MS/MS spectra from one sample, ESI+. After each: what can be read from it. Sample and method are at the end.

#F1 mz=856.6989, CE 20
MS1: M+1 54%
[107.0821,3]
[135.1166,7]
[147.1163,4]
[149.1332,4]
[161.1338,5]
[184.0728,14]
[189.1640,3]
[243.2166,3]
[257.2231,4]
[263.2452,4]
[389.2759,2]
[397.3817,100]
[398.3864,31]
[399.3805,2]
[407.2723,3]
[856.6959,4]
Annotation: Tentatively CCCCCCC=CCC=CCCCCCCCC(=O)OCC1OC(OC2CCC3(C)C(=CCC4C3CCC3(C)C(C(C)CCC(C)C(C)C)CCC43)C2)C(O)C(O)C1O or a related isomer (C53H90O7, [M+NH4]+). Class: Steroids and steroid derivatives. Estimated probability 0.52. It comes off at 355 s.
Structure candidates for C53H90O7 [M+NH4]+, most likely first: CCCCCCC=CCC=CCCCCCCC(=O)OCC1OC(OC2CCC3(C)C(=CCC4C3CCC3(C)C(C(C)CCC(CC)C(C)C)CCC43)C2)C(O)C(O)C1O 27%; CCCCCC=CCC=CCCCCCCCC(=O)OC1C(O)C(CO)OC(OC2CCC3(C)C(=CCC4C3CCC3(C)C(C(C)CCC(CC)C(C)C)CCC43)C2)C1O 13%; CCCCCCC=CCC=CCCCCCCCC(=O)OCC1OC(OC2CCC3(C)C(=CCC4C3CCC3(C)C(C(C)CCC(C)C(C)C)CCC43)C2)C(O)C(O)C1O 5%; not listed 55%
Peak formulas, by exact mass: 856.6959 precursor; 397.3817 C29H49+; 161.1338 C12H17+; 147.1163 C11H15+; 135.1166 C10H15+

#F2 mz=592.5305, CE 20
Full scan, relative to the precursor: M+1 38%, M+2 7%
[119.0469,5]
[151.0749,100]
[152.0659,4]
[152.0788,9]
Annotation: Ion formula probably C37H70NO4+. Estimated probability 0.54. It comes off at 356 s.
Structure candidates for C37H66O4 [M+NH4]+, most likely first: 2-(4-hydroxy-3-methoxyphenyl)ethyl octacosanoate, CCCCCCCCCCCCCCCCCCCCCCCCCCCC(=O)OCCc1ccc(O)c(OC)c1 13%; not listed 87%
Peak formulas, by exact mass: 151.0749 C9H11O2+

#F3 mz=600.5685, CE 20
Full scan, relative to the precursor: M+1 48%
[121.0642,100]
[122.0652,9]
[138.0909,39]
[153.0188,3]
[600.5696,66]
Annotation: Tentatively N-[2-(4-hydroxyphenyl)ethyl]dotriacontanamide, CCCCCCCCCCCCCCCCCCCCCCCCCCCCCCCC(=O)NCCc1ccc(O)cc1 or a related isomer (C40H73NO2, [M+H]+). Estimated probability 0.69. It comes off at 358 s.
Structure candidates for C40H73NO2 [M+H]+, most likely first: N-[2-(4-hydroxyphenyl)ethyl]dotriacontanamide, CCCCCCCCCCCCCCCCCCCCCCCCCCCCCCCC(=O)NCCc1ccc(O)cc1 69%; not listed 31%
Peak formulas, by exact mass: 600.5696 precursor; 138.0909 C8H12NO+; 121.0642 C8H9O+

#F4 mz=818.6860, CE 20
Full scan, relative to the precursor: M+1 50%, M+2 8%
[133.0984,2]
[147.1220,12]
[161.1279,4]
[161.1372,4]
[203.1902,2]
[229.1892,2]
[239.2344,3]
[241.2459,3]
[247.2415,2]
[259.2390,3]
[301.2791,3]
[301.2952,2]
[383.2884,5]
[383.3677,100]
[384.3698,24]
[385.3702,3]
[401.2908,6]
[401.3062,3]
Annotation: [M+NH4]+ of C50H88O7: CCCCCCCCCCCCCCCC(=O)OCC1OC(OC2CCC3(C)C(=CCC4C3CCC3(C)C(C(C)CCC(C)C(C)C)CCC43)C2)C(O)C(O)C1O, or an isomer much like it. This scan alone may not settle the call. Estimated probability 0.93. It comes off at 360 s.
Structure candidates for C50H88O7 [M+NH4]+, most likely first: CCCCCCCCCCCCCCCC(=O)OCC1OC(OC2CCC3(C)C(=CCC4C3CCC3(C)C(C(C)CCC(C)C(C)C)CCC43)C2)C(O)C(O)C1O 93%; not listed 7%
Peak formulas, by exact mass: 401.2908 C22H41O6+; 383.3677 C28H47+

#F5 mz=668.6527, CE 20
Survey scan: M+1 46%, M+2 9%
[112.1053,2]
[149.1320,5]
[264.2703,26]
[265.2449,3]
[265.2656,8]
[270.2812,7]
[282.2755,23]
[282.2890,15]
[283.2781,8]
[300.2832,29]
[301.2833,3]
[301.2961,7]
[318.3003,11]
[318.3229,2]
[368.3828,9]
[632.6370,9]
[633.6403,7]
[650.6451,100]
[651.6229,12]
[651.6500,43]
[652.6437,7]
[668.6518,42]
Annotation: Probably Cer 42:0;O3, C42H85NO4, as [M+H]+. Estimated probability 0.76. It comes off at 366 s.
Peak formulas, by exact mass: 668.6518 precursor; 650.6451 C42H84NO3+ loss of H2O; 632.6370 C42H82NO2+ loss of 2 H2O; 318.3003 C18H40NO3+; 270.2812 C17H36NO+; 264.2703 C18H34N+; 149.1320 C11H17+

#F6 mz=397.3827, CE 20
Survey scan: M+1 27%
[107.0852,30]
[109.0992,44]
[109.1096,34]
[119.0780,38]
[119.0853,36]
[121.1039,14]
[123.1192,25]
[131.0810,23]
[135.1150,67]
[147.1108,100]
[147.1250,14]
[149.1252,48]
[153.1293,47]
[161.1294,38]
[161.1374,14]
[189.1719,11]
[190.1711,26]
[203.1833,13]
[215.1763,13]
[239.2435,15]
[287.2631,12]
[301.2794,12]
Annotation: The ion is C29H49+. Possibly formed in the source. Some main peaks are unassigned, so the spectrum may be mixed. It comes off at 369 s.

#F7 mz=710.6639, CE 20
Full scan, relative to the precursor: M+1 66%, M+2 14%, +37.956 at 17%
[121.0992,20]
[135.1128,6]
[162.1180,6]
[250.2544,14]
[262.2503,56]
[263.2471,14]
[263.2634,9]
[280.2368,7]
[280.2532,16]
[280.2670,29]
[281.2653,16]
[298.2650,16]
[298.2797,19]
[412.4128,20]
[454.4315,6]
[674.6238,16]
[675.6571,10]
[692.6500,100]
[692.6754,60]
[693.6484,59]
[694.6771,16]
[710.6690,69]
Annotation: Tentatively the lipid Cer 44:1;O4 (C44H87NO5, [M+H]+). It comes off at 370 s.

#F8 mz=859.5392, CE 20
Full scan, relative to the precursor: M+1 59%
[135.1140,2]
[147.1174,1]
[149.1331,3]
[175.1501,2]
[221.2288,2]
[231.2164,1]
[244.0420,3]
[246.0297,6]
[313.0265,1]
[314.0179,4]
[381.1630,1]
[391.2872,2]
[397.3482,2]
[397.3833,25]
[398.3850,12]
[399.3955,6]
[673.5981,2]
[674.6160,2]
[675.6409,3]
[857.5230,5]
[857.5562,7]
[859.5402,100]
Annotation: Low-mass fragments fit 149.1331 C11H17+, 147.1174 C11H15+. No confident formula. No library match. It comes off at 373 s.

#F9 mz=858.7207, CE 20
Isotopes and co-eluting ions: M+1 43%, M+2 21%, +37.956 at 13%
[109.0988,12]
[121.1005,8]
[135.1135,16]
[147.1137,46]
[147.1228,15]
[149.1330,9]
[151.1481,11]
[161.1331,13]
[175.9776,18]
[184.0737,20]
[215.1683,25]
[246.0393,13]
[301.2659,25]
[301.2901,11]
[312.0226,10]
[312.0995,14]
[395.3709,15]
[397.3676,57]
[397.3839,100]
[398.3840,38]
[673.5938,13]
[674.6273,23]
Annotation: Ion formula probably C53H96NO7+. Estimated probability 0.58. It comes off at 374 s.
Peak formulas, by exact mass: 674.6273 C40H84NO6+; 673.5938 C40H81O7+; 397.3839 C29H49+; 397.3676 C25H49O3+; 301.2901 C22H37+; 246.0393 C12H8NO5+; 161.1331 C12H17+; 151.1481 C11H19+; 149.1330 C11H17+; 121.1005 C9H13+

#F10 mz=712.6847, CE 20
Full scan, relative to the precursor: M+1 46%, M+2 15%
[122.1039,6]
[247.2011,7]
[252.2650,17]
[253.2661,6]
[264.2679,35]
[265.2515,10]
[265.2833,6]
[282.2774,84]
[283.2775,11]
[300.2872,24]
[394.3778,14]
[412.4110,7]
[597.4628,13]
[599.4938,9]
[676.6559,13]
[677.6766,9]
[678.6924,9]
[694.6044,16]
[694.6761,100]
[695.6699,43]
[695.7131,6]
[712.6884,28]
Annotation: Tentatively the lipid Cer 44:0;O4 (C44H89NO5, [M+H]+). This scan alone may not settle the call. Estimated probability 0.54. It comes off at 381 s.
Peak formulas, by exact mass: 712.6884 precursor; 694.6761 C44H88NO4+ loss of H2O; 676.6559 C44H86NO3+ loss of 2 H2O; 300.2872 C18H38NO2+; 282.2774 C18H36NO+; 265.2515 C18H33O+; 264.2679 C18H34N+

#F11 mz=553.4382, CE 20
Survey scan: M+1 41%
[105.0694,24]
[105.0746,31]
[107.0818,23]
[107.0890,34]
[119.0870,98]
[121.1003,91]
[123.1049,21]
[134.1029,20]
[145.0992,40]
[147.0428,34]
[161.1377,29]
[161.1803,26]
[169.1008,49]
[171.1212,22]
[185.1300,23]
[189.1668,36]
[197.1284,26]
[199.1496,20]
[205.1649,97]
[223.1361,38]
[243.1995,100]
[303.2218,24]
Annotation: The ion is C40H57O+. This scan alone may not settle the call. Some main peaks are unassigned, so the spectrum may be mixed. It comes off at 385 s.

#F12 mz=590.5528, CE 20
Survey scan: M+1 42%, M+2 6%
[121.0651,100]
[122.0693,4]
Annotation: Tentatively 2(4-hydroxyphenyl)ethyl triacontanoate, CCCCCCCCCCCCCCCCCCCCCCCCCCCCCC(=O)OCCc1ccc(O)cc1 or a related isomer (C38H68O3, [M+NH4]+). Estimated probability 0.60. It comes off at 388 s.
Structure candidates for C38H68O3 [M+NH4]+, most likely first: 2(4-hydroxyphenyl)ethyl triacontanoate, CCCCCCCCCCCCCCCCCCCCCCCCCCCCCC(=O)OCCc1ccc(O)cc1 60%; not listed 40%
Peak formulas, by exact mass: 121.0651 C8H9O+

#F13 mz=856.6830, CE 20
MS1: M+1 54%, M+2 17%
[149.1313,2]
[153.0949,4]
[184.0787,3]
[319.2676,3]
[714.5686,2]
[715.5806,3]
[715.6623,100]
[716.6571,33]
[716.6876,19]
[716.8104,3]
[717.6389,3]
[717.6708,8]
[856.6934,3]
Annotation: Tentatively the lipid PE 44:2 (C49H94NO8P, [M+H]+). Estimated probability 0.68. It comes off at 391 s.
Peak formulas, by exact mass: 716.6571 C46H86NO4+; 715.6623 C47H87O4+

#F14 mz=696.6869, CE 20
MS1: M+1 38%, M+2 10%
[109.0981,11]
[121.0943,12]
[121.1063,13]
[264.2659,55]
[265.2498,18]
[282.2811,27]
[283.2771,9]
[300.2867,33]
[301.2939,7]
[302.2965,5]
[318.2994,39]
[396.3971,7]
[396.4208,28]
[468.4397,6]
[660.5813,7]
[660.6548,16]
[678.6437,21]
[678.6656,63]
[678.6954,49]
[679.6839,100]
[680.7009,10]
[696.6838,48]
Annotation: The ion is C44H90NO4+. This scan alone may not settle the call. It comes off at 395 s.

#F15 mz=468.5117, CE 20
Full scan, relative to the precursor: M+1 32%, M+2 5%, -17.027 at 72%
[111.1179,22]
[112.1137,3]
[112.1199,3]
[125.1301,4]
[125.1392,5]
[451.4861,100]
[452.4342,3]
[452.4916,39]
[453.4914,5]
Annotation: Ion formula probably C31H66NO+. This scan alone may not settle the call. Estimated probability 0.80. It comes off at 406 s.
Peak formulas, by exact mass: 451.4861 C31H63O+ loss of NH3; 111.1179 C8H15+

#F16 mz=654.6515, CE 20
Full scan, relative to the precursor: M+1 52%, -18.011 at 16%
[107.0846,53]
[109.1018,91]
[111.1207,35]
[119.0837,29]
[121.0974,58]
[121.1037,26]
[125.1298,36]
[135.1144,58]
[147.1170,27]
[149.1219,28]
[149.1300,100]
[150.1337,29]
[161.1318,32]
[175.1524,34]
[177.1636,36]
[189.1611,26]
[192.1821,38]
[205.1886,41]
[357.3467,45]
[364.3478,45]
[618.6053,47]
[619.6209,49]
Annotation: Low-mass fragments fit 147.1170 C11H15+, 109.1018 C8H13+. No confident formula. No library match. It comes off at 420 s.

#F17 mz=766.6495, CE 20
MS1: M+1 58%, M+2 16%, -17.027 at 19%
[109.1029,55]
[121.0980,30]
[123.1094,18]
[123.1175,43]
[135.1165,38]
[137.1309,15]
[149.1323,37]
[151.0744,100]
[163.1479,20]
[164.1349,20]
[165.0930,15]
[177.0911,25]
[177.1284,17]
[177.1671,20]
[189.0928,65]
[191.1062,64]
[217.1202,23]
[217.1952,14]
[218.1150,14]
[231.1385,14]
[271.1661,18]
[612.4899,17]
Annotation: Low-mass fragments fit 163.1479 C12H19+, 149.1323 C11H17+, 123.1175 C9H15+. No confident formula. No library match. It comes off at 422 s.

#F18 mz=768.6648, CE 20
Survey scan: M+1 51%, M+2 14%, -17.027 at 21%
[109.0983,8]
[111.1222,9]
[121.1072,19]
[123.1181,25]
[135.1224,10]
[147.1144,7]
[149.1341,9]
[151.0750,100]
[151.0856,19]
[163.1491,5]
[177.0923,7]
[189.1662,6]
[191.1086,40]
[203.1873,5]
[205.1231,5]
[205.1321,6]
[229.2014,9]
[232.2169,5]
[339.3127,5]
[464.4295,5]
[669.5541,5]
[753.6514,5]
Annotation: Ion formula probably C53H86NO2+. Estimated probability 0.68. It comes off at 428 s.
Structure candidates for C53H82O2 [M+NH4]+, most likely first: plastoquinol-9, CC(C)=CCCC(C)=CCCC(C)=CCCC(C)=CCCC(C)=CCCC(C)=CCCC(C)=CCCC(C)=CCCC(C)=CCc1cc(O)c(C)c(C)c1O 19%; plastochromanol 8, CC(C)=CCCC(C)=CCCC(C)=CCCC(C)=CCCC(C)=CCCC(C)=CCCC(C)=CCCC(C)=CCCC1(C)CCc2cc(O)c(C)c(C)c2O1 3%; not listed 78%
Peak formulas, by exact mass: 205.1231 C13H17O2+; 177.0923 C11H13O2+; 163.1491 C12H19+; 151.0750 C9H11O2+; 123.1181 C9H15+

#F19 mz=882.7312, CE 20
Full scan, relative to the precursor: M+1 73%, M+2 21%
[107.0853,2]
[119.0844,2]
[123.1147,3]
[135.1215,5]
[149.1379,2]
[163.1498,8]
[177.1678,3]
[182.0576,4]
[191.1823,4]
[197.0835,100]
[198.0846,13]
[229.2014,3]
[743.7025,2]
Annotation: Ion formula probably C59H96NO4+. Estimated probability 0.79. It comes off at 433 s.

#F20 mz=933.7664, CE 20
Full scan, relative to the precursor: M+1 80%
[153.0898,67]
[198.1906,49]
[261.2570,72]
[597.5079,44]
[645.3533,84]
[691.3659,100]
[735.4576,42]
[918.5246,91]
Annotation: Ion formula probably C59H101N2O6+. This ion alone may not settle the call. Some main peaks are unassigned, so the spectrum may be mixed. It comes off at 445 s.

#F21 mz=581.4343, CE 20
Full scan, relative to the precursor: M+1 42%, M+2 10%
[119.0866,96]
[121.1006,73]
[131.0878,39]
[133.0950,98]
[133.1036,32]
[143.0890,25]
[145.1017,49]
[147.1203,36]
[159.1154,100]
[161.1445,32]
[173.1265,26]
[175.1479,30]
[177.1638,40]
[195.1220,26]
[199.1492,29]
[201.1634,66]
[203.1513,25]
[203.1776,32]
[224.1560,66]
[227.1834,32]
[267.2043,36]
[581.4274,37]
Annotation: Ion formula probably C41H57O2+. Some main peaks are unassigned, so the spectrum may be mixed. It comes off at 456 s.

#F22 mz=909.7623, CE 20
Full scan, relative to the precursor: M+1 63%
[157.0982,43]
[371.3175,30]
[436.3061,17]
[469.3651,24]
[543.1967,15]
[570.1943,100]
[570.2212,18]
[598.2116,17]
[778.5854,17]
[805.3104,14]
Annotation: The ion is C57H101N2O6+. This ion alone may not settle the call. Some main peaks are unassigned, so the spectrum may be mixed. It comes off at 460 s.

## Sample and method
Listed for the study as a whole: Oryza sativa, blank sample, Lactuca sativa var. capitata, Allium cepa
Acquired on: Waters Xevo G2 Q-Tof
This injection: growth med: soil (promix and vermiculite); tissue: leaf, stem; organism: Allium cepa; cultivar: Aichiwase white
Project: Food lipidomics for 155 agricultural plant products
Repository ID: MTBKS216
